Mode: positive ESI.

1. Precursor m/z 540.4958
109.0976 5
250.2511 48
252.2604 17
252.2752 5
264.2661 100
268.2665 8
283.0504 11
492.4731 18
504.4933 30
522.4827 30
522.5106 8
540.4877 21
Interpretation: Best ion formula, uncertain: C33H66NO4+. Retention time: 10.7 min.
Assigned peaks: 250.2511 C17H32N+; 264.2661 C18H34N+; 268.2665 C17H34NO+; 492.4731 C32H62NO2+ (loss of CH4O2)

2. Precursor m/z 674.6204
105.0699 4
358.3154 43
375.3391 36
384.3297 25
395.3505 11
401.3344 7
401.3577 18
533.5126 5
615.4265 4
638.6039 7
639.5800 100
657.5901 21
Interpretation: Best ion formula, uncertain: C42H80N3O3+. Another ion of the same compound would help confirm this. Retention time: 10.6 min.
Assigned peaks: 105.0699 C8H9+; 375.3391 C24H43N2O+; 395.3505 C25H47O3+; 533.5126 C39H65+; 638.6039 C42H76N3O+ (loss of 2 H2O); 639.5800 C42H75N2O2+ (loss of H2O + NH3); 657.5901 C42H77N2O3+ (loss of NH3)

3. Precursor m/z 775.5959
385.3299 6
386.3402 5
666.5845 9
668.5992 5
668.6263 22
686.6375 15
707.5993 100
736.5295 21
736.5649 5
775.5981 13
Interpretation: Tentatively the lipid PC 34:2 (C42H80NO8P, [M+NH4]+). Retention time: 10.5 min.
Assigned peaks: 385.3299 C23H45O4+; 386.3402 C26H44NO+; 666.5845 C37H81NO6P+; 668.6263 C41H82NO5+; 775.5981 precursor

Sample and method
Source given for the study: unidentified soil organisms
MS platform: TripleTOF 5600
Run details: material: soil; method: positive mode, TripleTOF 5600
Study: Nitrogen deposition soil samples
